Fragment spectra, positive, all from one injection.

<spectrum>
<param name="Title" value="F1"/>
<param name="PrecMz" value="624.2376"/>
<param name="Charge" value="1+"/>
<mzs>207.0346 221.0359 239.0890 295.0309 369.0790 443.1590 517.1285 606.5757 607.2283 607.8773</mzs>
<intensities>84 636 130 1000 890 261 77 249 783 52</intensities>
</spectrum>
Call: Likely siloxane background ion. This scan alone may not settle the call. (p = 0.93). Retention time: 87 s.

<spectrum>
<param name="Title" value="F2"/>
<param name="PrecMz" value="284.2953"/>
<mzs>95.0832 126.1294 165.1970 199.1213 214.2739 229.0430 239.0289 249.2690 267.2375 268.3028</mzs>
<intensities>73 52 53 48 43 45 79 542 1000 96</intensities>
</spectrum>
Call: Tentative composition C18H38NO+. This scan alone may not settle the call. Retention time: 100 s.

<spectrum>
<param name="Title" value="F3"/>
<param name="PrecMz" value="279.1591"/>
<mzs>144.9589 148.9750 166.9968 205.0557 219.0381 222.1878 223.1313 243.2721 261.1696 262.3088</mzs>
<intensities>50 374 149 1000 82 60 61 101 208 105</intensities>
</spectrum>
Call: Tentative composition C16H23O4+. This scan alone may not settle the call. Much of the strong signal is not assigned to this ion. Retention time: 81 s.

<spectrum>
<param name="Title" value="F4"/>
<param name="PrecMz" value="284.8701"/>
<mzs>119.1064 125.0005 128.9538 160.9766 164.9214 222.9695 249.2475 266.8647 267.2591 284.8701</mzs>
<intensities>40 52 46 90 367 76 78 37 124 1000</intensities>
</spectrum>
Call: Likely inorganic or metal-containing ion. (p = 0.80). Retention time: 95 s.

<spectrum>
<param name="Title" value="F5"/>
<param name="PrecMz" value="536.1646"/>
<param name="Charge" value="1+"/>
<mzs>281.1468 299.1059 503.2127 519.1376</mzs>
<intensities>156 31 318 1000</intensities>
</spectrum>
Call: Likely siloxane background ion. This scan alone may not settle the call. (p = 0.93). Retention time: 101 s.

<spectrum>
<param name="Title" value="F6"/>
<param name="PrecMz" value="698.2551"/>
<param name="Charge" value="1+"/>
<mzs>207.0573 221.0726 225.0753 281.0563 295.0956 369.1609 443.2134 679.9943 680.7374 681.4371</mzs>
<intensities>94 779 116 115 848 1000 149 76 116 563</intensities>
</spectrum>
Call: Likely siloxane background ion. This scan alone may not settle the call. (p = 0.93). Retention time: 99 s.

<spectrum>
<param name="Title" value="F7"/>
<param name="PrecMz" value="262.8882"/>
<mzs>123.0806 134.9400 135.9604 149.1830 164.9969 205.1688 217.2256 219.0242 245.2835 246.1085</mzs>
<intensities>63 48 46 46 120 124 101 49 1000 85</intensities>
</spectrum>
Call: Likely inorganic or metal-containing ion. This scan alone may not settle the call. (p = 0.78). Retention time: 97 s.

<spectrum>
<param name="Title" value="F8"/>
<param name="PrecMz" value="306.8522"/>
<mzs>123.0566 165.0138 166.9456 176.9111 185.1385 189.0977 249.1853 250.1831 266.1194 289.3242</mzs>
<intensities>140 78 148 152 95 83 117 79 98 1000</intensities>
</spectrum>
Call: Likely inorganic or metal-containing ion. This scan alone may not settle the call. (p = 0.78). Retention time: 108 s.

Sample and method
Organism: Homo sapiens
MS platform: LTQ Orbitrap Velos
Treatment: MERS-CoV expressing RFP infection
Method: lipidomics, positive mode
Material: Calu-3 2B4 cells
Time: 3 hours
Project: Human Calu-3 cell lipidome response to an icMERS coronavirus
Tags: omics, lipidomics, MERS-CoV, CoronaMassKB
